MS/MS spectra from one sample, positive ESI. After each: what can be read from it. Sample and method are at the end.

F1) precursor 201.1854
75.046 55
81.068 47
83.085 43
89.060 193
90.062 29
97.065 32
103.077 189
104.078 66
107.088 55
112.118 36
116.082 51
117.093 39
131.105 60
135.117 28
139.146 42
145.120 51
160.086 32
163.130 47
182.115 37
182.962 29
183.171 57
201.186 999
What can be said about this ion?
Likely formula C12H24O2 ([M+H]+, ion C12H25O2+). Retention 367 s.

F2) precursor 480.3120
89.060 39
155.014 38
197.063 44
198.053 52 C5H13NO5P+
216.038 42
227.161 44
227.201 682 C14H27O2+
306.283 59
308.296 131 C20H38NO+
337.113 123
337.267 55
339.293 999 C21H39O3+
340.294 417
354.260 39
357.147 39
419.248 48
432.246 42
434.244 48
462.299 141 C23H45NO6P+ (loss of H2O)
465.343 85
478.338 42
480.309 351 C23H47NO7P+ precursor
What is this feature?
Tentatively the lipid LPE 18:1 (C23H46NO7P, [M+H]+). Retention 371 s.

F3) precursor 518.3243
86.096 93 C5H12N+
98.961 31
104.107 336 C5H14NO+
104.131 34
146.983 53 C2H5NaO4P+
184.078 51
265.245 32
313.281 93
314.279 32
336.754 36
337.099 34
340.221 32
341.118 32
357.298 45
459.134 40
459.252 455 C21H41NaO7P+ (loss of C3H9N)
460.250 182
502.255 34
515.821 72
516.283 49
516.312 39
518.323 999 C24H50NNaO7P+ precursor
What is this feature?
Likely the lipid LPC 16:0 (C24H50NO7P, [M+Na]+). Retention 371 s.

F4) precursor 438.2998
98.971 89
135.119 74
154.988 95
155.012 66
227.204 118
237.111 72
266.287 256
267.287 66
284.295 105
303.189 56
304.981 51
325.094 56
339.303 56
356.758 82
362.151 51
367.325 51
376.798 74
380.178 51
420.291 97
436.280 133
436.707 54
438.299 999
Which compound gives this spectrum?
Tentative composition C21H45NO6P+. A better scan would help confirm this. Retention 371 s.

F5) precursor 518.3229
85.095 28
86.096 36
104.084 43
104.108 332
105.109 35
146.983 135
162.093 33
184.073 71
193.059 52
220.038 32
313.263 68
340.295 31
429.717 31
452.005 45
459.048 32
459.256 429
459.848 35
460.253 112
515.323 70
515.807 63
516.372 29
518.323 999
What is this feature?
Composition C24H50NNaO7P+; not identified further. Retention 372 s.

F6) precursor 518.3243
85.099 36
86.100 39
104.107 268 C5H14NO+
118.926 49
141.065 33
145.998 34 C2H6NNaO3P+
240.950 34
264.013 43
271.224 47
305.247 31 C18H34NaO2+
313.276 69 C19H37O3+
337.104 34
388.947 43
459.246 611 C21H41NaO7P+ (loss of C3H9N)
460.216 52
460.257 111
461.256 83
485.229 31
487.241 34
515.804 38
516.320 60
518.322 999 C24H50NNaO7P+ precursor
Annotation?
Likely the lipid LPC 16:0 (C24H50NO7P, [M+Na]+). Retention 373 s.

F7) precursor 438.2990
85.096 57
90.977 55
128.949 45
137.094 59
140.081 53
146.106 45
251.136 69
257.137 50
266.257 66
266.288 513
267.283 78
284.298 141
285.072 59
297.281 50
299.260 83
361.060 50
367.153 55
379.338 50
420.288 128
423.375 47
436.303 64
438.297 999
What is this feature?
Tentative composition C21H45NO6P+. Retention 374 s.

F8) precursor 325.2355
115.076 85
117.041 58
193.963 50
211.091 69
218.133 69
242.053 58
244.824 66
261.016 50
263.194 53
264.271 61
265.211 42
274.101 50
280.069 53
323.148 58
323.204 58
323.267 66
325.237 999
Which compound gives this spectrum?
Composition C17H34NaO4+; not identified further. This ion alone may not settle the call. Retention 375 s.

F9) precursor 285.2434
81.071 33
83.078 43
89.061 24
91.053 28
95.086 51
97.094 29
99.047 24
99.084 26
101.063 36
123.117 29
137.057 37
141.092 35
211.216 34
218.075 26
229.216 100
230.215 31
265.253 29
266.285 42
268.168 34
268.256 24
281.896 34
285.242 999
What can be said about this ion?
Likely formula C17H32O3 ([M+H]+, ion C17H33O3+). Retention 376 s.

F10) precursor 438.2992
82.079 36
142.025 31
155.008 53
161.958 34
233.118 36 C14H17O3+
238.247 37
250.077 37
266.283 437 C18H36N+
267.285 100
268.244 31
284.296 151 C18H38NO+
302.130 34
325.169 36
357.232 35
364.261 60 C18H39NO4P+ (loss of C3H6O2)
388.738 45
395.243 49
395.278 64
417.199 37
420.288 77 C21H43NO5P+ (loss of H2O)
421.293 88
438.296 999 C21H45NO6P+ precursor
What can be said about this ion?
Tentatively the lipid LPE O-16:1 (C21H44NO6P, [M+H]+). Retention 378 s.

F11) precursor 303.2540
83.084 70
86.108 119
95.085 345 C7H11+
97.103 150
109.097 137
111.115 64
113.063 67
137.131 89
138.087 95
138.138 104
172.956 64
193.191 79
195.992 86
207.100 73
211.206 999 C14H27O+ (loss of C3H8O3)
229.208 134
285.241 675 C17H33O3+ (loss of H2O)
285.353 70
286.165 64
286.247 125
301.142 89
301.300 122
What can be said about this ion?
Tentatively the lipid MG 14:0 (C17H34O4, [M+H]+). A better scan would help confirm this. Retention 378 s.

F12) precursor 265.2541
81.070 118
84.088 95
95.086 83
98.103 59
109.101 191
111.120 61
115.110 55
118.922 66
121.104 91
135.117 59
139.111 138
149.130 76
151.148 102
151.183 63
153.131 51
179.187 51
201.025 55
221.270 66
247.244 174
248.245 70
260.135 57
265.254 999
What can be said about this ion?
Composition C18H33O+; not identified further. Retention 379 s.

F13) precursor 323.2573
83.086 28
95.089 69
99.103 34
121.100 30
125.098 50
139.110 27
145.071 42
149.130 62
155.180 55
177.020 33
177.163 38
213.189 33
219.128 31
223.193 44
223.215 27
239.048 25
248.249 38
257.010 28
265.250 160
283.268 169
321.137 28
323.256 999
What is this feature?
Composition C20H35O3+; not identified further. A better scan would help confirm this. Retention 380 s.

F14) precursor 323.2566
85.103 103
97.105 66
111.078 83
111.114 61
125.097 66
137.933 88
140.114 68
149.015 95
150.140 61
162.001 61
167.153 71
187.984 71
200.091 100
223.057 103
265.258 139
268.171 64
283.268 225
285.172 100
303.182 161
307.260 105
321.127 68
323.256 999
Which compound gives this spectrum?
Tentative composition C20H35O3+. A better scan would help confirm this. Retention 381 s.

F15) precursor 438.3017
83.077 28
123.086 37
142.030 34
155.015 70
251.097 29
266.286 410 C18H36N+
267.289 142
284.295 139 C18H38NO+
285.305 46
286.142 35 C10H25NO6P+
299.251 43
303.153 29
309.145 34 C13H26O6P+
325.204 39
357.234 55
388.256 42
395.258 33 C19H40O6P+ (loss of C2H5N)
403.347 29
416.180 32
417.281 34
420.291 149 C21H43NO5P+ (loss of H2O)
438.298 999 C21H45NO6P+ precursor
Annotation?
Tentative composition C21H45NO6P+. A better scan would help confirm this. Retention 381 s.

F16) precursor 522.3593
86.097 142 C5H12N+
104.109 236
105.112 44
142.001 65
184.075 999 C5H15NO4P+
216.025 58
221.146 65
258.110 81 C8H21NO6P+
265.251 56 C18H33O+
303.225 61
326.235 46 C18H32NO4+
350.376 58
402.747 48
440.350 48 C22H51NO5P+ (loss of C4H2O2)
447.421 52
463.689 56
494.157 46
502.720 61
518.398 60
519.327 83
519.374 69
522.356 909 C26H53NO7P+ precursor
Annotation?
Tentative composition C26H53NO7P+. Class: Glycerophospholipids. Retention 382 s.

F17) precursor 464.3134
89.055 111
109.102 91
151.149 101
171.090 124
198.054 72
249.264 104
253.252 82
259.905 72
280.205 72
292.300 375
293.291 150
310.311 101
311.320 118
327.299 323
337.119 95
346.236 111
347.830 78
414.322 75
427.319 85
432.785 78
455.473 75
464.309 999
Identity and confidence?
By mass alone: 151.149 C11H19+, 109.102 C8H13+. No formula scored well. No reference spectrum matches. Retention 383 s.

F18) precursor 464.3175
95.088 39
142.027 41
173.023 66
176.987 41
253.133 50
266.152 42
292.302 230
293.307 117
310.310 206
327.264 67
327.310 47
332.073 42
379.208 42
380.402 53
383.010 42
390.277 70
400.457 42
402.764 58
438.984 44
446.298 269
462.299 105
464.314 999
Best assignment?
Tentative composition C23H47NO6P+. A better scan would help confirm this. Retention 385 s.

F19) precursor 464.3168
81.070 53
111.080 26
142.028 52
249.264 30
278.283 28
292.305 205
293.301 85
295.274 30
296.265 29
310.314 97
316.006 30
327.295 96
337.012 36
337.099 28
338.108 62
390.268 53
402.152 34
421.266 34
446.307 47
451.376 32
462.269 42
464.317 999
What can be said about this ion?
Tentative composition C23H47NO6P+. A better scan would help confirm this. Retention 386 s.

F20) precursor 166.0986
84.963 63
89.058 59
107.062 67 C6H7N2+ (loss of C2H5NO)
124.087 999 C6H10N3+ (loss of C2H2O)
126.099 49
148.086 55 C8H10N3+ (loss of H2O)
150.066 45 C7H8N3O+ (loss of CH4)
166.098 852 C8H12N3O+ precursor
What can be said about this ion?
Likely formula C8H11N3O ([M+H]+, ion C8H12N3O+). Retention 387 s.

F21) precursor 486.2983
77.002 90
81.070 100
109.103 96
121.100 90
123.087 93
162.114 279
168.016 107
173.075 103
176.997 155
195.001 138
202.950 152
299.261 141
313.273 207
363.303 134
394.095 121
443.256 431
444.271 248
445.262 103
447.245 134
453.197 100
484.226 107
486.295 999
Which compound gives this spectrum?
Tentative composition C23H46NNaO6P+. This ion alone may not settle the call. Retention 390 s.

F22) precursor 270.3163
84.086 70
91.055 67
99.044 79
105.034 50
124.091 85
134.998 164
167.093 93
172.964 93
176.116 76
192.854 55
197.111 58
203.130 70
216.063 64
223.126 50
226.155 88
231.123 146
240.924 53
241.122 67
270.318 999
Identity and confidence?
Tentative composition C18H40N+. Retention 392 s.

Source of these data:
Source: Homo sapiens
MS platform: impact
Study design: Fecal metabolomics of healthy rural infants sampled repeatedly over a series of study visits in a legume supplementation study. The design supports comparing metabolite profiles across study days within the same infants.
Extract: ethanol-water (9:1)
Material: feces
Time: day 0
Method: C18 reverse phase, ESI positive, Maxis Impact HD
Clinical group: healthy
Project: Malawi Legume Study
MassIVE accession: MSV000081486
